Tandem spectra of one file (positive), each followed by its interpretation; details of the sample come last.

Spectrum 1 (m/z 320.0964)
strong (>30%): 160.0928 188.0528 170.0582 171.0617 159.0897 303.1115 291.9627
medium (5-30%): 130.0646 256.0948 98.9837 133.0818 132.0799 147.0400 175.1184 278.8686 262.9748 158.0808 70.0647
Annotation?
Losses from the precursor: C5H8O4 to 188.0528. By mass alone: 130.0646 C9H8N+, 70.0647 C4H8N+. Observed at 191 s.

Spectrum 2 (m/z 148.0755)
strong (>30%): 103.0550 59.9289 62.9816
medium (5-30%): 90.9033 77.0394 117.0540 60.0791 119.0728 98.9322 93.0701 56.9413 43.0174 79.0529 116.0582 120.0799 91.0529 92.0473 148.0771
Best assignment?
Ion C9H10NO+, likely [M+H]+ of C9H9NO; structure open. Observed at 190 s.

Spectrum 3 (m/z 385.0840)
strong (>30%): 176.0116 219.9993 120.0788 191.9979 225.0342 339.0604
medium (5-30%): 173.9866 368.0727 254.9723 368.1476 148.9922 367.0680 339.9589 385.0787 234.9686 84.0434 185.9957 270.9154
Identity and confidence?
Tentative formulas, best first: C17H16F3N2O3S+, score 0.26. Observed at 189 s.

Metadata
Source: Homo sapiens
Acquired on: 6545 Q-TOF LC/MS
Dose: 5 uL injection
Method: reversed-phase LC
Data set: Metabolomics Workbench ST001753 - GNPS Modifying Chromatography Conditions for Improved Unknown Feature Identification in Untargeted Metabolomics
